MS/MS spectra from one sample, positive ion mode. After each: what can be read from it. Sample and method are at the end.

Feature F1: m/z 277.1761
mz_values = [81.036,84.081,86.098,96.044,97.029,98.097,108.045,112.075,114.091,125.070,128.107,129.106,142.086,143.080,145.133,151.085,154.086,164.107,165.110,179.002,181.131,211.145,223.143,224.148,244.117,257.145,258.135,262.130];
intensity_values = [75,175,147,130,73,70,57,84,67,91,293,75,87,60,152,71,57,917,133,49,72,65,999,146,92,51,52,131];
label = ["","C5H10N+","C5H12N+","C5H6NO+","C5H5O2+","C6H12N+","C6H6NO+","C6H10NO+","C6H12NO+","C6H9N2O+","C7H14NO+","","C7H12NO2+","","C7H17N2O+","","","C10H14NO+","","","","C11H19N2O2+ loss of CH6O3","C12H19N2O2+ loss of 3 H2O","","","","",""]
-> Ion C12H25N2O5+, likely [M+H]+ of C12H24N2O5; structure open. RT = 21 s.
Chance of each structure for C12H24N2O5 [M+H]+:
  CC(=O)NCCCCCNCC(=O)C(O)C(O)CO (in silico) 14%
  CC(=O)NCCCCCNCC1(O)OCC(O)C1O (in silico) 4%
  CC(=O)NCCCCCNCC1OC(O)C(O)C1O (in silico) 3%
  none of these 79%

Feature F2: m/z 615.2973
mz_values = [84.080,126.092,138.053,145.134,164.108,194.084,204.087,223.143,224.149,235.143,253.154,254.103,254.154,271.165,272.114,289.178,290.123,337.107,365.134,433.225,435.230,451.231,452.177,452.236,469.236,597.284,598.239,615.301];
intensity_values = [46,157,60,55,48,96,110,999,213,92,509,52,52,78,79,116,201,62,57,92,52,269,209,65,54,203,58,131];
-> Mass differences fit H2O to 597.284. Candidate ion formulas, none certain: C25H47N2O15+ (score 0.18, explains 97%). RT = 21 s

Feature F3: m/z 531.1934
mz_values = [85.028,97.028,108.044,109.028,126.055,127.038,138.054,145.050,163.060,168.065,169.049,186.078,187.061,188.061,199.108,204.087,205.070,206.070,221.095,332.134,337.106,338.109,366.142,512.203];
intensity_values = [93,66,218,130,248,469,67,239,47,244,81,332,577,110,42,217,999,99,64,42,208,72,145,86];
label = ["C4H5O2+","C5H5O2+","","C6H5O2+","","C6H7O3+","","C6H9O4+","C6H11O5+","","C8H9O4+","","C8H11O5+","","","","C8H13O6+","","C16H13O+","","","","",""]
-> Ion C20H35O16+, likely [M+H]+ of C20H34O16; structure open. RT = 21 s

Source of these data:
Organism: Homo sapiens
Mass spectrometer: maXis
Preparation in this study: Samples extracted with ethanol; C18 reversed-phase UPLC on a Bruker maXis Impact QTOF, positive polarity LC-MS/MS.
Method: C18 RP-UPLC maXis Impact positive mode
Clinical group: healthy late preterm infant
Material: feces
